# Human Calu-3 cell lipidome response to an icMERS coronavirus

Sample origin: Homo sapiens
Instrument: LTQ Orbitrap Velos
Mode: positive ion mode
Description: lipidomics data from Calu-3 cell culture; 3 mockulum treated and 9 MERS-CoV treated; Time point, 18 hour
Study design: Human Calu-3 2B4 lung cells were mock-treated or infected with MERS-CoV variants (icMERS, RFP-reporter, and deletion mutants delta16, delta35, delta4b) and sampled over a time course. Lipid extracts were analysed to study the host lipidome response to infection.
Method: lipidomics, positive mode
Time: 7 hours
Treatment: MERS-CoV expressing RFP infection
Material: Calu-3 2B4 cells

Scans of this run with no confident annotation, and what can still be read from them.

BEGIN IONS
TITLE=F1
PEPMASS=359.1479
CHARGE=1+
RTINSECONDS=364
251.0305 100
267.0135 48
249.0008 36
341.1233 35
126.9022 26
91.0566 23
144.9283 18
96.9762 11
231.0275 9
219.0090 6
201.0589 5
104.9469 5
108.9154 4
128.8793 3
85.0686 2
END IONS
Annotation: Tentative composition C20H23O6+. A better scan would help confirm this. Some main peaks are unassigned, so the spectrum may be mixed.

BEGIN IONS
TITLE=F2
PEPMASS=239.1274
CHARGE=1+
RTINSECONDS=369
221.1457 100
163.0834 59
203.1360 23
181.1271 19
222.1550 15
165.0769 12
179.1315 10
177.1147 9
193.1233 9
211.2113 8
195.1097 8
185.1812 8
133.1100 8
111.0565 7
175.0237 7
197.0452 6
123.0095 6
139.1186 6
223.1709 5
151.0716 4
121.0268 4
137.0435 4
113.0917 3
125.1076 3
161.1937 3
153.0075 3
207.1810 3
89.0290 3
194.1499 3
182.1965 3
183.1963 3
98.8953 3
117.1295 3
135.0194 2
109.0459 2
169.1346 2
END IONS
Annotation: Ion formula C13H19O4+; adduct and structure open. A better scan would help confirm this. Some main peaks are unassigned, so the spectrum may be mixed.

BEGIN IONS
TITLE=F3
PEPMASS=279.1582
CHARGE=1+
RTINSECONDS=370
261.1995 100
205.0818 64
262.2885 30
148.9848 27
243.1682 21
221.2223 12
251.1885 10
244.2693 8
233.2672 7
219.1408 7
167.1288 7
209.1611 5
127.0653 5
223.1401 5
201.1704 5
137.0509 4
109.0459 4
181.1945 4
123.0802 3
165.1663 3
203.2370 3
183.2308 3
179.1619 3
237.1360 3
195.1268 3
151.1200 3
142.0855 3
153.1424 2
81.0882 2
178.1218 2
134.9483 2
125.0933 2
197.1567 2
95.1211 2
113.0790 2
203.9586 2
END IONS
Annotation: Ion formula C16H23O4+; adduct and structure open. A better scan would help confirm this. Some main peaks are unassigned, so the spectrum may be mixed.

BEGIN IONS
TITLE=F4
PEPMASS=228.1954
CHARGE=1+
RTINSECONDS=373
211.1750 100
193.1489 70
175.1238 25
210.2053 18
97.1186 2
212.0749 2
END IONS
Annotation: Tentative composition C13H26NO2+. A better scan would help confirm this. Some main peaks are unassigned, so the spectrum may be mixed.

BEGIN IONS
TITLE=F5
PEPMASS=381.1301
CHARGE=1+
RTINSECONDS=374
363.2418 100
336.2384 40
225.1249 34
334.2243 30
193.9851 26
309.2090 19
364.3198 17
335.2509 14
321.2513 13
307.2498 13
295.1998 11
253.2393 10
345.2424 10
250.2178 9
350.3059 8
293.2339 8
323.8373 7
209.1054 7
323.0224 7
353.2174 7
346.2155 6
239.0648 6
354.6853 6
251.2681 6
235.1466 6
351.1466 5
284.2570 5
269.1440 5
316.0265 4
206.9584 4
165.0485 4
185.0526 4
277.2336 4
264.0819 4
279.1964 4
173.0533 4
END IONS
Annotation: Tentative composition C20H22NaO6+.

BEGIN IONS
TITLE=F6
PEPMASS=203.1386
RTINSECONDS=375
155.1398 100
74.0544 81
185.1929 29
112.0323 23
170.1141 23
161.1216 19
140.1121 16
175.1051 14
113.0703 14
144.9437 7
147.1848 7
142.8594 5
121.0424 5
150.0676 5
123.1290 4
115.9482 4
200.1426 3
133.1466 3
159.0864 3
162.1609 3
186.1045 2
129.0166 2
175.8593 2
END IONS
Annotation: Tentative composition C9H19N2O3+. A better scan would help confirm this. Some main peaks are unassigned, so the spectrum may be mixed.

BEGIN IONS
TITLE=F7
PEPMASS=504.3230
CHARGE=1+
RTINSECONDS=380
375.1713 100 C21H28O4P+ (loss of C8H19N)
431.2335 66 C25H36O4P+ (loss of C4H11N)
487.2963 20 C29H44O4P+ (loss of NH3)
319.1096 8 C17H20O4P+ (loss of C12H27N)
END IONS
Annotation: Tentative composition C29H47NO4P+.
Structure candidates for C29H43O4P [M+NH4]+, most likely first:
  0.47 CC(C)(C)c1cc2c(c(C(C)(C)C)c1)OP(=O)(O)Oc1c(cc(C(C)(C)C)cc1C(C)(C)C)C2
  0.53 something else

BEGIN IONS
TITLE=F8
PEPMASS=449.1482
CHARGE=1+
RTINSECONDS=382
393.0858 100 C15H23O8P2+ (loss of C4H8)
337.0233 55 C11H15O8P2+ (loss of C8H16)
449.1479 17 precursor
260.9920 14 C5H11O8P2+ (loss of C14H20)
147.1167 2
END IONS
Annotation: Tentative composition C19H31O8P2+. A better scan would help confirm this.
Structure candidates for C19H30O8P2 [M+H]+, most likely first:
  0.32 CC(C)(C)c1ccc(OP2(=O)OCC3(COP(=O)(O)OC3)CO2)c(C(C)(C)C)c1
  0.68 something else

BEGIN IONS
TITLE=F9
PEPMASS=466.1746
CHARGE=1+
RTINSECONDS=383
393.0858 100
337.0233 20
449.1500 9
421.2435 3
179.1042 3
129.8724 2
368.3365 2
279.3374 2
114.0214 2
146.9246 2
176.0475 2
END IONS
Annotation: Candidate ion formulas, none certain: C28H24N3O4+, score 0.84. Under C28H24N3O4+: fragments: 449.1500 C28H21N2O4+, 393.0858 C24H13N2O4+. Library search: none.

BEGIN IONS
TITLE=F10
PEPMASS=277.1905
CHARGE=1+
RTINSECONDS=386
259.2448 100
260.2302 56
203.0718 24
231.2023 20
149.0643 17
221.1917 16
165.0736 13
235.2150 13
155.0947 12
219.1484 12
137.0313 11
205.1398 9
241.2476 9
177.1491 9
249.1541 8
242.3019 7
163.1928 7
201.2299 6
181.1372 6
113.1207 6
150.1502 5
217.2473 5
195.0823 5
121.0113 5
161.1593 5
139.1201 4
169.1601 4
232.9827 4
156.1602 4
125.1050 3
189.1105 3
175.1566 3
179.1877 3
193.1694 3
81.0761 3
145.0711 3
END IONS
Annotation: Tentative composition C16H25N2O2+. A better scan would help confirm this.

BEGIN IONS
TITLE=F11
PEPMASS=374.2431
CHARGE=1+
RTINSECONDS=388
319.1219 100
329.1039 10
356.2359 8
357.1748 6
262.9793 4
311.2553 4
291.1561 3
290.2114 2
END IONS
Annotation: Tentative composition C21H32N3O3+. Another ion of the same compound would help confirm this. Some main peaks are unassigned, so the spectrum may be mixed.

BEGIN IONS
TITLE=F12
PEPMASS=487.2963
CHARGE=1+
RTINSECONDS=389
375.1714 100 C21H28O4P+ (loss of C8H16)
319.1086 20 C17H20O4P+ (loss of C12H24)
431.2340 14 C25H36O4P+ (loss of C4H8)
END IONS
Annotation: [M+H]+ of C29H43O4P; best candidate, uncertain: CC(C)(C)c1cc2c(c(C(C)(C)C)c1)OP(=O)(O)Oc1c(cc(C(C)(C)C)cc1C(C)(C)C)C2. Likely class: Organic phosphoric acids and derivatives.
Structure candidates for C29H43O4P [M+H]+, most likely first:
  0.54 CC(C)(C)c1cc2c(c(C(C)(C)C)c1)OP(=O)(O)Oc1c(cc(C(C)(C)C)cc1C(C)(C)C)C2
  0.04 CC(C)(C)c1ccc2c(C(C)(C)C)c1Cc1c(C(C)(C)C)ccc(c1C(C)(C)C)OP(=O)(O)O2
  0.04 COP1(=O)Oc2c(cc(C(C)(C)C)cc2C(C)(C)C)-c2cc(C(C)(C)C)cc(C(C)(C)C)c2O1
  0.04 CC(C)(C)c1cc2c(c(C(C)(C)C)c1)Cc1c(cc(C(C)(C)C)cc1C(C)(C)C)OP(=O)(O)O2
  0.34 something else

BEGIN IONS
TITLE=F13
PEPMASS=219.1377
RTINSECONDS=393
219.1376 100 precursor
173.0958 28 C12H13O+ (loss of C2H6O)
149.0596 20 C9H9O2+ (loss of C5H10)
201.0909 19
145.0646 14 C10H9O+ (loss of C4H10O)
191.0701 13
201.1271 10 C14H17O+ (loss of H2O)
191.1064 8 C12H15O2+ (loss of C2H4)
135.0802 7 C9H11O+ (loss of C5H8O)
141.0003 5
175.1114 4 C12H15O+ (loss of C2H4O)
147.0802 4 C10H11O+ (loss of C4H8O)
163.0752 3 C10H11O2+ (loss of C4H8)
177.0906 3 C11H13O2+ (loss of C3H6)
149.0959 3 C10H13O+ (loss of C4H6O)
131.0852 2 C10H11+ (loss of C4H8O2)
173.0598 2
121.0283 1
97.0645 1
105.0445 1
177.1270 1
107.0487 1
105.0332 1
145.1012 1
END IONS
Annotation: Ion C14H19O2+, likely [M+H]+ of C14H18O2; structure open.

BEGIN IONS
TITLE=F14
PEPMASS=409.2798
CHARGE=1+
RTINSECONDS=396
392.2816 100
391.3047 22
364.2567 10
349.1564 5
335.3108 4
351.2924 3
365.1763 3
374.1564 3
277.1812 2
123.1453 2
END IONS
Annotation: Tentative composition C21H37N4O4+. Another ion of the same compound would help confirm this.

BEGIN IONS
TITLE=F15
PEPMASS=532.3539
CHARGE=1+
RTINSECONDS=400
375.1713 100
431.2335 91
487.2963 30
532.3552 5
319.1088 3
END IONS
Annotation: Mass differences fit C2H7N to 487.2963. Candidate ion formulas, none certain: C31H51NO4P+, score 0.22. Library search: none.

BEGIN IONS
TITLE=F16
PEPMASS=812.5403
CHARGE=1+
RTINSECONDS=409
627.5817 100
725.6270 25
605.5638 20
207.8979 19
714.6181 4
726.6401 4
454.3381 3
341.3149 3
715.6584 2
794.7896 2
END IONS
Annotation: Tentative composition C44H79NO10P+. A better scan would help confirm this.
